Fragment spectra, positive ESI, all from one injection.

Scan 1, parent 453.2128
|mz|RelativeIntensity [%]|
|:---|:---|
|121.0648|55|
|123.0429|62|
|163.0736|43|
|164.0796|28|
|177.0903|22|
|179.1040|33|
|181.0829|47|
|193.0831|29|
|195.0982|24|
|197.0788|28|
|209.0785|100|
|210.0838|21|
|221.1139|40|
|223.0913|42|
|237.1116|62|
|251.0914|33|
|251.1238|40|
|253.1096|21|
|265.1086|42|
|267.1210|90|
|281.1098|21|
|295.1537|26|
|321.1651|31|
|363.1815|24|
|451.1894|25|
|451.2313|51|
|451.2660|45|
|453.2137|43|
C21H34NaO9+; most likely C21H34O9 as [M+Na]+. No structure assigned. It comes off at 11.9 min.
Assigned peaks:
121.0648 C8H9O+
163.0736 C8H12NaO2+
177.0903 C11H13O2+
179.1040 C9H16NaO2+
181.0829 C8H14NaO3+
193.0831 C9H14NaO3+
197.0788 C8H14NaO4+
209.0785 C9H14NaO4+
237.1116 C13H17O4+
251.0914 C13H15O5+
267.1210 C12H20NaO5+
295.1537 C16H23O5+
363.1815 C20H27O6+ loss of CH7NaO3
453.2137 precursor

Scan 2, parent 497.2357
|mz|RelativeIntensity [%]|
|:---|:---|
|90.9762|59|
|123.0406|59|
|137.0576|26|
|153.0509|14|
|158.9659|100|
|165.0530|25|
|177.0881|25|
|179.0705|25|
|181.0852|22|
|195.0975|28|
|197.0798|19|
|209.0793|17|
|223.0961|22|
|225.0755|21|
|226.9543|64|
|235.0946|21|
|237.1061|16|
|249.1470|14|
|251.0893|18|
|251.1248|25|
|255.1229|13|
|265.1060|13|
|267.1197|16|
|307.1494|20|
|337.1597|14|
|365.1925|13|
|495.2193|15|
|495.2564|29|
Ion formula probably C23H38NaO10+. This scan alone may not settle the call. It comes off at 12.3 min.

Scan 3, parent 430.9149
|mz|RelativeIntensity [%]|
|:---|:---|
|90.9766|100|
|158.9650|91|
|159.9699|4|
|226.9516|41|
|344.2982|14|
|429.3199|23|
Reads as salt cluster ion (C6H6O12Na7+). It comes off at 12.3 min.

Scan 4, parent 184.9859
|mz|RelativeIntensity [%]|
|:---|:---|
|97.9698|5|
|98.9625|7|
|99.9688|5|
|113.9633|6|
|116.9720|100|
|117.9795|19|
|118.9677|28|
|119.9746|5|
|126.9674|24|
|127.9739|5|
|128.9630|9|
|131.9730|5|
Reads as inorganic or metal-containing ion. It comes off at 12.4 min.

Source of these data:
Instrument: maXis
Preparation in this study: Fatty acids chemically coupled to amines; crude mixtures analysed by LC-MS/MS on a Bruker maXis Q-ToF in positive mode, Kinetex polar C18 column, water/acetonitrile with 0.1% formic acid gradient.
Study design: Crude synthetic mixtures of N-acyl amides, made with fatty acids of different chain lengths and unsaturation, were analysed by LC-MS/MS. The spectra serve as reference standards for reverse metabolomics searches of public datasets. There is no biological comparison.
Material: synthetic N-acyl amide mixture from C20:4 fatty acid
Method: LC-MS/MS positive mode, maXis Q-ToF
Run type: standard
Data set: Synthetic mixtures of acyl amides
Repository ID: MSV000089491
